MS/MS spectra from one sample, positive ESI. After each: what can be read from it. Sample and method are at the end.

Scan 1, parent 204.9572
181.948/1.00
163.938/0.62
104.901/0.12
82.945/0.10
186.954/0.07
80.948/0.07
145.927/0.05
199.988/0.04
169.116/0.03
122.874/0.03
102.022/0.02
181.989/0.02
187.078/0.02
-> Reads as inorganic or metal-containing ion. Confidence 0.80. Eluted at 37 s.

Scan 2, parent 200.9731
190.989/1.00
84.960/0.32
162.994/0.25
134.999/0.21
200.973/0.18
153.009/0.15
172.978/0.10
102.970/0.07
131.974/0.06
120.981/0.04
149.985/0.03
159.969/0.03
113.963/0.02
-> Probably not a sample metabolite as such: calcium adduct ion, CaC8H3NO3+. Confidence 0.93. Eluted at 34 s.

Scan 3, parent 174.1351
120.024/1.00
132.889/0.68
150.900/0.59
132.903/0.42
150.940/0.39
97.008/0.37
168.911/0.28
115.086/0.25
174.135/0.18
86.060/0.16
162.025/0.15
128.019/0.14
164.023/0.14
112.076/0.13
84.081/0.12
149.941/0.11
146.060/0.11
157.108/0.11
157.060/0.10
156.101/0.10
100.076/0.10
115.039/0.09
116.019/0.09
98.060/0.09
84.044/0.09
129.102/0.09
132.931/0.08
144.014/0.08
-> Ion formula C6H16N5O+; adduct and structure open. This scan alone may not settle the call. Much of the strong signal is not assigned to this ion. Eluted at 38 s.

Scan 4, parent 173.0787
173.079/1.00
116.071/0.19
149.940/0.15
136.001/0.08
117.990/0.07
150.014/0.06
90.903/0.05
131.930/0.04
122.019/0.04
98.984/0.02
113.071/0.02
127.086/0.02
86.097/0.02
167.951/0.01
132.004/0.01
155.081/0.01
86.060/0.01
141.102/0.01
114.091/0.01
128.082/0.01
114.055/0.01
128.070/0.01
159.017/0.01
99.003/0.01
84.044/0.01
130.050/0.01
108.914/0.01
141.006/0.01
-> Best ion formula, uncertain: C6H14NaO4+. This spectrum alone may not be enough to confirm it. Eluted at 42 s.

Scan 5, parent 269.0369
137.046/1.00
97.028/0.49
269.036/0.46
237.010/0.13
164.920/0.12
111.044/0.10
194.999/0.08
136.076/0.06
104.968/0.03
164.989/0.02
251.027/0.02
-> Losses from the precursor: CH4O to 237.010. Formula: undetermined. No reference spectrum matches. Eluted at 43 s.

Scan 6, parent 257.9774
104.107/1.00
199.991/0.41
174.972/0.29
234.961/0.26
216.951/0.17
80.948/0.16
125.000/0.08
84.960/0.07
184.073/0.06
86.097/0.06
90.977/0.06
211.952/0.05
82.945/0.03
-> Reads as inorganic or metal-containing ion. This scan alone may not settle the call. Confidence 0.78. Eluted at 37 s.

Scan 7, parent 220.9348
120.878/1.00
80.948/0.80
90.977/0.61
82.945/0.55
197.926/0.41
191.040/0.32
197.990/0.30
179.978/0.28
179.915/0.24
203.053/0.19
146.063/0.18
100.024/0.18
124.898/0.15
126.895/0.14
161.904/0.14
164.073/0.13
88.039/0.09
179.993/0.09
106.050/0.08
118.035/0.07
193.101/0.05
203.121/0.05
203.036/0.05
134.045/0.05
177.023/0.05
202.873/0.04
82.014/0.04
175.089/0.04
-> Reads as inorganic or metal-containing ion. This scan alone may not settle the call. Confidence 0.78. Eluted at 37 s.

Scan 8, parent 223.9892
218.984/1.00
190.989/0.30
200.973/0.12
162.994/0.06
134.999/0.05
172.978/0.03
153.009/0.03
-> Reads as metal adduct ion. Confidence 0.58. Eluted at 34 s.

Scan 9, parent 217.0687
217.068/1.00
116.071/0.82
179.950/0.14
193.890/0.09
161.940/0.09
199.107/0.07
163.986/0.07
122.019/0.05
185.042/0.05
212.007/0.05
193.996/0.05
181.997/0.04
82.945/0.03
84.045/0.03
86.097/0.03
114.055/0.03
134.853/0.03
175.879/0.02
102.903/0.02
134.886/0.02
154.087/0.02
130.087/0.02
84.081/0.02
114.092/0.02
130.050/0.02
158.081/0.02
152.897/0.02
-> Reads as inorganic or metal-containing ion. This scan alone may not settle the call. Confidence 0.78. Eluted at 42 s.

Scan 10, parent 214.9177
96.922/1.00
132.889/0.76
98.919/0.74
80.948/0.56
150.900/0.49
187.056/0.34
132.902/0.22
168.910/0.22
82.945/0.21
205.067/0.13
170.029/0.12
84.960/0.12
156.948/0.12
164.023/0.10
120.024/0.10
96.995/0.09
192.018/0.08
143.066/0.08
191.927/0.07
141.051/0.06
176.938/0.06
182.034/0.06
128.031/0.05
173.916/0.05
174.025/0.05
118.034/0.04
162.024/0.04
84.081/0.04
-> Reads as inorganic or metal-containing ion. Confidence 0.80. Eluted at 37 s.

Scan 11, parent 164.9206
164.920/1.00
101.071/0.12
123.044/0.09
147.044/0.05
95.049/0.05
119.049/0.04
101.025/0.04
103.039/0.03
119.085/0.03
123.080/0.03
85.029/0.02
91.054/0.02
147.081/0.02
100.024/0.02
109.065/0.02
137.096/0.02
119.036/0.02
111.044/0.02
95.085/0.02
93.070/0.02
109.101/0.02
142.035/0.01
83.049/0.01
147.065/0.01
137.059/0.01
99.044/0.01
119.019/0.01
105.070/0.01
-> Formula: undetermined. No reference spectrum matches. Eluted at 39 s.

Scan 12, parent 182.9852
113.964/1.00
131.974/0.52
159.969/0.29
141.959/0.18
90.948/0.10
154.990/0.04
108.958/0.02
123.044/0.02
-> Reads as inorganic or metal-containing ion. Confidence 0.80. Eluted at 32 s.

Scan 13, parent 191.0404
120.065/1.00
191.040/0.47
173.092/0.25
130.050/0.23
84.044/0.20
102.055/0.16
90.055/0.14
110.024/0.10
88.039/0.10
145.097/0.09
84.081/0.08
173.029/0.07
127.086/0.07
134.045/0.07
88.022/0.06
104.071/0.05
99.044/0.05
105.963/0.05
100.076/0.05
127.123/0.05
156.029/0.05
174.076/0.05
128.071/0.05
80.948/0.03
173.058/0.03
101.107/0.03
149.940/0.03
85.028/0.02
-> Small ions: 120.065 C4H10NO3+. Formula: undetermined. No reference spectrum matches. Eluted at 39 s.

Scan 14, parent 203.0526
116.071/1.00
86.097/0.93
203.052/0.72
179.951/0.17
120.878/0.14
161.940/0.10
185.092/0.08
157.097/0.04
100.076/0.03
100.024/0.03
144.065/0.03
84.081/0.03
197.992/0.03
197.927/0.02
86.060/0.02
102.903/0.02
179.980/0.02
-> Formula: undetermined. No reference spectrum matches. Eluted at 39 s.

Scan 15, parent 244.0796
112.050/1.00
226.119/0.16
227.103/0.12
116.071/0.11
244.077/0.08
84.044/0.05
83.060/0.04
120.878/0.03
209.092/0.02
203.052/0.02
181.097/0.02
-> Small ions: 116.071 C5H10NO2+, 112.050 C4H6N3O+. Formula: undetermined. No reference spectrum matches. Eluted at 41 s.

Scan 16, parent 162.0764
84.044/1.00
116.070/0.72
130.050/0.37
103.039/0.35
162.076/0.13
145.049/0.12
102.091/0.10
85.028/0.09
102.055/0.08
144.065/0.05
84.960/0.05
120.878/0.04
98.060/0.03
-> [M+H]+ of C6H11NO4, probably Glutamic acid gamma methyl ester, COC(=O)CCC(N)C(=O)O. Confidence 0.85. Eluted at 43 s.
Possible structures for C6H11NO4 [M+H]+ (probability): Glutamic acid gamma methyl ester, COC(=O)CCC(N)C(=O)O, p=0.85; other, p=0.15
Fragment ions: m/z 162.076 precursor; m/z 145.049 C6H9O4+ loss of NH3; m/z 144.065 C6H10NO3+ loss of H2O; m/z 130.050 C5H8NO3+ loss of CH4O; m/z 116.070 C5H10NO2+ loss of CH2O2; m/z 103.039 C4H7O3+ loss of C2H5NO; m/z 102.055 C4H8NO2+ (piece *CCC(N)C(=O)O); m/z 85.028 C4H5O2+ loss of C2H7NO2; m/z 84.044 C4H6NO+ loss of C2H6O3

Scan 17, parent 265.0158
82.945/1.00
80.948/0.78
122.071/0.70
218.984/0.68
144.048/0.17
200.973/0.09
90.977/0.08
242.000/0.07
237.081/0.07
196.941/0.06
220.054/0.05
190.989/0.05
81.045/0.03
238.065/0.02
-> Reads as inorganic or metal-containing ion. Confidence 0.80. Eluted at 36 s.

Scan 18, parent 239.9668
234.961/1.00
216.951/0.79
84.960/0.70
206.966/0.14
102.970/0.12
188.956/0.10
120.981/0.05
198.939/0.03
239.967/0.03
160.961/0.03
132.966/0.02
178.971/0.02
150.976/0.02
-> Reads as inorganic or metal-containing ion. Confidence 0.80. Eluted at 36 s.

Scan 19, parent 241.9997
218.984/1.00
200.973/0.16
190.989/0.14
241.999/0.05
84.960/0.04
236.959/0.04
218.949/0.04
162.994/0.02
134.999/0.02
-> Reads as inorganic or metal-containing ion. Confidence 0.80. Eluted at 34 s.

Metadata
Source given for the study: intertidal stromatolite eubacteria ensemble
Instrument: Q Exactive
Method: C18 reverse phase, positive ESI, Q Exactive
Material: pool water (dissolved organic matter)
Site: S7
Setting: stromatolite barrage pool
Study: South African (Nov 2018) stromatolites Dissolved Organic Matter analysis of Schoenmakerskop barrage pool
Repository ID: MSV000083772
